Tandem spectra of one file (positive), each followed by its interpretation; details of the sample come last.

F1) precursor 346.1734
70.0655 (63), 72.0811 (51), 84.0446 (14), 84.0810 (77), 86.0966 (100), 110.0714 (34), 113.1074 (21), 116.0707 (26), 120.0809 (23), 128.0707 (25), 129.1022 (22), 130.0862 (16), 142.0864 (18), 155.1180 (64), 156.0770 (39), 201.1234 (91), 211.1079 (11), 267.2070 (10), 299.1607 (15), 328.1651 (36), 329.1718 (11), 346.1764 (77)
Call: Tentative composition C18H24N3O4+. Observed at 1.9 min.

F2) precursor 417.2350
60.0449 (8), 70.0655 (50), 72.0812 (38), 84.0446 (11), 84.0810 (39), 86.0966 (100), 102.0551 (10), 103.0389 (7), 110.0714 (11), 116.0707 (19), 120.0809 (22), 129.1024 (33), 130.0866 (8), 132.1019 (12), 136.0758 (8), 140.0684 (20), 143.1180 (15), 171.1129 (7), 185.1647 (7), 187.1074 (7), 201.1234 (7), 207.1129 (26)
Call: Tentative composition C18H33N4O7+. Observed at 2.0 min.

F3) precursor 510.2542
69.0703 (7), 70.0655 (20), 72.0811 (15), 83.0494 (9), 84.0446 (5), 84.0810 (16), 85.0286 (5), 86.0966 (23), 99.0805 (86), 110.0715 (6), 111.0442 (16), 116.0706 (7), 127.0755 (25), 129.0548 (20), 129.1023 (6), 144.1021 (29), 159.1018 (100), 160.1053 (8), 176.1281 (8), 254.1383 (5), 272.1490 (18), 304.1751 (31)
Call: Tentative composition C23H36N5O8+. This scan alone may not settle the call. Observed at 2.0 min.

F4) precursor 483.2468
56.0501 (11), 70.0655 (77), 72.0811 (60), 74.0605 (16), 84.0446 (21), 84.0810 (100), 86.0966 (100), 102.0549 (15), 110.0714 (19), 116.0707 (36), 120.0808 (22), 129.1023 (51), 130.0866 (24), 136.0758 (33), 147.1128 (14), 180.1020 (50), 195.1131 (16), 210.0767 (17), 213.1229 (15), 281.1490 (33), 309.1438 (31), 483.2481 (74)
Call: Small ions: 116.0707 C5H10NO2+, 102.0549 C4H8NO2+, 86.0966 C5H12N+, 84.0810 C5H10N+, 84.0446 C4H6NO+, 74.0605 C3H8NO+, 72.0811 C4H10N+, 70.0655 C4H8N+. Often a marker: 86.0966 (leucine or isoleucine immonium), 84.0810 (lysine or pipecolate immonium), 84.0446 (glutamate or glutamine fragment); isomers are possible. No confident formula. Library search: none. Observed at 2.1 min.

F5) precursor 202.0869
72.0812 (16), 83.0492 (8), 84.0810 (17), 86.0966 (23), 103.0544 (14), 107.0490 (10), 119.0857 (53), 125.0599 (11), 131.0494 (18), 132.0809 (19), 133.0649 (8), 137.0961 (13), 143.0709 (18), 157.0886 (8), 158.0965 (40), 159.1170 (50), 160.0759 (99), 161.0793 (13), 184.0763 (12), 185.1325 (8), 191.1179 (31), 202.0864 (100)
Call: Losses from the precursor: H2O to 184.0763, C2H2O to 160.0759, CO2 to 158.0965. Likely formula C12H11NO2 ([M+H]+, ion C12H12NO2+). Observed at 1.9 min.

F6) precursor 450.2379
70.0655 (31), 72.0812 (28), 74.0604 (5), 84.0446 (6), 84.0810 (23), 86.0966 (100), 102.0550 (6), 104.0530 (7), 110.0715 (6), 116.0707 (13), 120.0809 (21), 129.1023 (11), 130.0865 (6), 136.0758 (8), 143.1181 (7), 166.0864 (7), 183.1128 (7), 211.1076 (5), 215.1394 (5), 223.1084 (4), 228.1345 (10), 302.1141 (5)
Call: Small ions: 116.0707 C5H10NO2+, 102.0550 C4H8NO2+, 86.0966 C5H12N+, 84.0810 C5H10N+, 84.0446 C4H6NO+, 72.0812 C4H10N+, 70.0655 C4H8N+. Often a marker: 86.0966 (leucine or isoleucine immonium), 84.0810 (lysine or pipecolate immonium), 70.0655 (proline immonium); isomers are possible. Ranked ion formulas (unconfirmed): C26H32N3O4+ (96% of fragment height). If right, neutral C26H31N3O4, [M+H]+. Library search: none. Observed at 2.1 min.

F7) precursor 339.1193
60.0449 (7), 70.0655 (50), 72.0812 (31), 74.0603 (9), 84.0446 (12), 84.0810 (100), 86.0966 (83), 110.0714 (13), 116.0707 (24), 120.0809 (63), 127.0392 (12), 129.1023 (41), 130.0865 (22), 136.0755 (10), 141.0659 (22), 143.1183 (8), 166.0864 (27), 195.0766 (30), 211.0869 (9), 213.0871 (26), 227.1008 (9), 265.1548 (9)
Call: Small ions: 141.0659 C6H9N2O2+, 116.0707 C5H10NO2+, 86.0966 C5H12N+, 84.0810 C5H10N+, 84.0446 C4H6NO+, 74.0603 C3H8NO+, 72.0812 C4H10N+, 70.0655 C4H8N+. Often a marker: 86.0966 (leucine or isoleucine immonium), 84.0810 (lysine or pipecolate immonium), 70.0655 (proline immonium); isomers are possible. Ranked ion formulas (unconfirmed): C15H19N2O7+ (94% of fragment height). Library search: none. Observed at 1.9 min.

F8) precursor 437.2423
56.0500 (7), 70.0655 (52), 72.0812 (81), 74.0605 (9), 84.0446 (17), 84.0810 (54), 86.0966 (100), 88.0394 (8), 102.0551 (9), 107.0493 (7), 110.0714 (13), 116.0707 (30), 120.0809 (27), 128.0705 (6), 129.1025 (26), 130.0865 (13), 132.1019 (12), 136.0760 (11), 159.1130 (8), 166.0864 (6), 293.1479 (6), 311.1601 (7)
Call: Small ions: 116.0707 C5H10NO2+, 102.0551 C4H8NO2+, 86.0966 C5H12N+, 84.0810 C5H10N+, 84.0446 C4H6NO+, 74.0605 C3H8NO+, 72.0812 C4H10N+, 70.0655 C4H8N+. Often a marker: 86.0966 (leucine or isoleucine immonium), 84.0810 (lysine or pipecolate immonium), 84.0446 (glutamate or glutamine fragment); isomers are possible. No confident formula. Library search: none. Observed at 2.1 min.

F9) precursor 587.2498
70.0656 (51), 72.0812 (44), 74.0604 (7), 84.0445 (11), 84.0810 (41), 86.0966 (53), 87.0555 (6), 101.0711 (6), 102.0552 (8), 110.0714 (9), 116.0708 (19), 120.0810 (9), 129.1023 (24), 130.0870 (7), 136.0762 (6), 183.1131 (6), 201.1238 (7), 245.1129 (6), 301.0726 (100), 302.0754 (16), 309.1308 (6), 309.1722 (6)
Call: Small ions: 116.0708 C5H10NO2+, 102.0552 C4H8NO2+, 86.0966 C5H12N+, 84.0810 C5H10N+, 84.0445 C4H6NO+, 74.0604 C3H8NO+, 72.0812 C4H10N+, 70.0656 C4H8N+. Often a marker: 86.0966 (leucine or isoleucine immonium), 84.0810 (lysine or pipecolate immonium), 70.0656 (proline immonium); isomers are possible. No confident formula. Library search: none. Observed at 2.0 min.

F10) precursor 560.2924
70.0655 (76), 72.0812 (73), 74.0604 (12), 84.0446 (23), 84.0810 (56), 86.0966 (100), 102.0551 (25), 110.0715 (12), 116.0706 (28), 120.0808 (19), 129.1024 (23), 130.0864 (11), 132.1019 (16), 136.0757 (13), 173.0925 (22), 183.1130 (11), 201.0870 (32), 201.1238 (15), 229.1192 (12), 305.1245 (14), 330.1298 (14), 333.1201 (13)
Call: Likely formula C24H41N5O10 ([M+H]+, ion C24H42N5O10+). Likely class: Polypeptides. This scan alone may not settle the call. Observed at 2.1 min.

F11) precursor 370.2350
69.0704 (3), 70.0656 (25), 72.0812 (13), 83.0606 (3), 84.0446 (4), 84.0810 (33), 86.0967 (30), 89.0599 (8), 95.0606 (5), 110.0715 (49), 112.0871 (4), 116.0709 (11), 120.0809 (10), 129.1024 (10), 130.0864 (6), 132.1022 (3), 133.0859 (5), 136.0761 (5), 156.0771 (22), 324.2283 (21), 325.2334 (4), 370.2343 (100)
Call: Losses from the precursor: CH2O2 to 324.2283. Tentative composition C18H32N3O5+. This scan alone may not settle the call. Observed at 2.1 min.

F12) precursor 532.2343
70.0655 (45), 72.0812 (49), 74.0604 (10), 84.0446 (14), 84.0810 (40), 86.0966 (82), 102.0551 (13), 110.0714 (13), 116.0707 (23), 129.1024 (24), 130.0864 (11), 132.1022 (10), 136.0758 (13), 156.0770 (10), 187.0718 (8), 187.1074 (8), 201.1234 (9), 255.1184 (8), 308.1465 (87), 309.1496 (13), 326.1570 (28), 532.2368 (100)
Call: Small ions: 116.0707 C5H10NO2+, 102.0551 C4H8NO2+, 86.0966 C5H12N+, 84.0810 C5H10N+, 84.0446 C4H6NO+, 74.0604 C3H8NO+, 72.0812 C4H10N+, 70.0655 C4H8N+. Often a marker: 86.0966 (leucine or isoleucine immonium), 84.0810 (lysine or pipecolate immonium), 84.0446 (glutamate or glutamine fragment); isomers are possible. Ranked ion formulas (unconfirmed): C19H38N3O14+ (96% of fragment height). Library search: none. Observed at 2.0 min.

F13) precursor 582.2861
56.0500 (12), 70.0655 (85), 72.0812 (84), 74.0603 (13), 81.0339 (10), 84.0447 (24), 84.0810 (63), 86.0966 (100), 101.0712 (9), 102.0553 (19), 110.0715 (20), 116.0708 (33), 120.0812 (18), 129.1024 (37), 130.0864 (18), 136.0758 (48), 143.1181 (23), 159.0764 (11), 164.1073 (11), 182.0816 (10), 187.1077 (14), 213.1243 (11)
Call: Small ions: 116.0708 C5H10NO2+, 102.0553 C4H8NO2+, 86.0966 C5H12N+, 84.0810 C5H10N+, 84.0447 C4H6NO+, 74.0603 C3H8NO+, 72.0812 C4H10N+, 70.0655 C4H8N+. Often a marker: 86.0966 (leucine or isoleucine immonium), 84.0810 (lysine or pipecolate immonium), 84.0447 (glutamate or glutamine fragment); isomers are possible. No confident formula. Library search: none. Observed at 2.1 min.

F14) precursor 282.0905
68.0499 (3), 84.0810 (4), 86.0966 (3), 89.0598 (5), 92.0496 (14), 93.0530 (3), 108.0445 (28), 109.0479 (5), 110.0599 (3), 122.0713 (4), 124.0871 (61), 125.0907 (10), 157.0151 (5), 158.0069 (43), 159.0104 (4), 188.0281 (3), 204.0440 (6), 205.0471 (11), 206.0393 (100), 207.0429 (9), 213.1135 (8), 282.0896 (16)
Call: Small ions: 92.0496 C6H6N+. Ranked ion formulas (unconfirmed): C12H16N3O3S+ (87% of fragment height). If right, neutral C12H15N3O3S, [M+H]+. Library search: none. Observed at 2.0 min.

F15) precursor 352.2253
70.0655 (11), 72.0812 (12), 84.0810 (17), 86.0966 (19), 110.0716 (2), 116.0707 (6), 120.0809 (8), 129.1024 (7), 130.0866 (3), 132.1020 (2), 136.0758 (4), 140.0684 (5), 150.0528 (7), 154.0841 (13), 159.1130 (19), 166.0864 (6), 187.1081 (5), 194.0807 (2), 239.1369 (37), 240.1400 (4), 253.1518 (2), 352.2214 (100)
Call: Small ions: 116.0707 C5H10NO2+, 86.0966 C5H12N+, 84.0810 C5H10N+, 72.0812 C4H10N+, 70.0655 C4H8N+. Often a marker: 86.0966 (leucine or isoleucine immonium), 84.0810 (lysine or pipecolate immonium), 70.0655 (proline immonium); isomers are possible. No confident formula. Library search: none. Observed at 2.1 min.

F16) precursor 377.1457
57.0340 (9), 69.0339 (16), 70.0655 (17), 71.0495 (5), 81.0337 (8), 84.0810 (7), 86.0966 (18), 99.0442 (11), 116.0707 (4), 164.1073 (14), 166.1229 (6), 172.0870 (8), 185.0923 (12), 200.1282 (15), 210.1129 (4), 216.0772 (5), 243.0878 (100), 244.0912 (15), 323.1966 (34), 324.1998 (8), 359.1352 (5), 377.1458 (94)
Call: Likely Riboflavin, Cc1cc2nc3c(=O)[nH]c(=O)nc-3n(CC(O)C(O)C(O)CO)c2cc1C (C17H20N4O6, [M+H]+). Likely class: Pteridines and derivatives. Observed at 2.0 min.
Structure candidates for C17H20N4O6 [M+H]+, most likely first: 0.80 Riboflavin, Cc1cc2nc3c(=O)[nH]c(=O)nc-3n(CC(O)C(O)C(O)CO)c2cc1C; 0.04 Cc1cc2nc3[nH]c(=O)n(CC(O)C(O)C(O)CO)c(=O)c3nc2cc1C; 0.16 not listed

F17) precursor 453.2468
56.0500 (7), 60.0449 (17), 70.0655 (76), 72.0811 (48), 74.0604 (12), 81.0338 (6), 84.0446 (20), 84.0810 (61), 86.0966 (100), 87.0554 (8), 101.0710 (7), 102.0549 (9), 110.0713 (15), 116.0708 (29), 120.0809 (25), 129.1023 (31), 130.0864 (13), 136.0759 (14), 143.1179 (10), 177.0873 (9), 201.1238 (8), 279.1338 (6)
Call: Small ions: 116.0708 C5H10NO2+, 86.0966 C5H12N+, 84.0810 C5H10N+, 84.0446 C4H6NO+, 74.0604 C3H8NO+, 72.0811 C4H10N+, 70.0655 C4H8N+, 60.0449 C2H6NO+. Often a marker: 86.0966 (leucine or isoleucine immonium), 84.0810 (lysine or pipecolate immonium), 84.0446 (glutamate or glutamine fragment); isomers are possible. No confident formula. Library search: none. Observed at 2.0 min.

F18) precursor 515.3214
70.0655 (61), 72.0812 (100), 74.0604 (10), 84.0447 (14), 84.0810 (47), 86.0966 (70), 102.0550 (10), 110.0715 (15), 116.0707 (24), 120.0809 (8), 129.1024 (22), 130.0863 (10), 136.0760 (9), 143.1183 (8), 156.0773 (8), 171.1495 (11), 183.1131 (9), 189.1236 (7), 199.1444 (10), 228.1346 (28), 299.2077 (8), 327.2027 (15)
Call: Small ions: 116.0707 C5H10NO2+, 102.0550 C4H8NO2+, 86.0966 C5H12N+, 84.0810 C5H10N+, 84.0447 C4H6NO+, 74.0604 C3H8NO+, 72.0812 C4H10N+, 70.0655 C4H8N+. Often a marker: 86.0966 (leucine or isoleucine immonium), 84.0810 (lysine or pipecolate immonium), 70.0655 (proline immonium); isomers are possible. No confident formula. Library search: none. Observed at 1.9 min.

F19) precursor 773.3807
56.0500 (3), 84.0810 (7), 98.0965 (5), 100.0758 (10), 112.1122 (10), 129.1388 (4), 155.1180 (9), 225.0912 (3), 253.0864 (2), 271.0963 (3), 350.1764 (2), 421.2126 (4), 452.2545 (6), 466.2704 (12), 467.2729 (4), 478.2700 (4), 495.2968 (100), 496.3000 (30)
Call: Small ions: 112.1122 C7H14N+, 84.0810 C5H10N+. No confident formula. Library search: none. Observed at 2.0 min.

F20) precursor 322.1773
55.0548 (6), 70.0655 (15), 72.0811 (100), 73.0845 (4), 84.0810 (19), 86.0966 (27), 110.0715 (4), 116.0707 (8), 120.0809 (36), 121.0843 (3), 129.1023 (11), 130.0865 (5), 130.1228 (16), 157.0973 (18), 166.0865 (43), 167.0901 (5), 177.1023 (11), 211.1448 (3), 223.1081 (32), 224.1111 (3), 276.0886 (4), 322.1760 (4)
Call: Likely formula C16H23N3O4 ([M+H]+, ion C16H24N3O4+). This scan alone may not settle the call. Observed at 2.0 min.

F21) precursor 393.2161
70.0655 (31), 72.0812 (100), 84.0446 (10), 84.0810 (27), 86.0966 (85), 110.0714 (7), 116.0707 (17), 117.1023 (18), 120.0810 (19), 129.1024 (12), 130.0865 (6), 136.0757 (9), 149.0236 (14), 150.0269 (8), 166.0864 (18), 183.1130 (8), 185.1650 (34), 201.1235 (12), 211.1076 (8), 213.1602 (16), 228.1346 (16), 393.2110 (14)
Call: Likely Val-Gln-Phe, CC(C)C(N)C(=O)NC(CCC(N)=O)C(=O)NC(Cc1ccccc1)C(=O)O or a close isomer (C19H28N4O5, [M+H]+). Observed at 2.0 min.
Structure candidates for C19H28N4O5 [M+H]+, most likely first: 0.73 Val-Gln-Phe, CC(C)C(N)C(=O)NC(CCC(N)=O)C(=O)NC(Cc1ccccc1)C(=O)O; 0.27 not listed

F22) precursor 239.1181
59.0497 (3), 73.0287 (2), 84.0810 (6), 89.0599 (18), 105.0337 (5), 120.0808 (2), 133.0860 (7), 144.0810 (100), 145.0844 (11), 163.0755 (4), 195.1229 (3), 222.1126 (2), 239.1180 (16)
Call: Tentative composition C15H15N2O+. Observed at 2.1 min.
Structure candidates for C15H14N2O [M+H]+, most likely first: 0.11 O=c1ccccn1CCc1c[nH]c2ccccc12 (in silico); 0.05 1-[2-(1H-indol-3-yl)ethyl]pyrrole-2-carbaldehyde, O=Cc1cccn1CCc1c[nH]c2ccccc12; 0.84 not listed

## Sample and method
Source: Mus musculus
Acquired on: Q Exactive
Run details: method: C18 UHPLC, Q Exactive, positive mode; strain: C57BL/6N; material: feces
Data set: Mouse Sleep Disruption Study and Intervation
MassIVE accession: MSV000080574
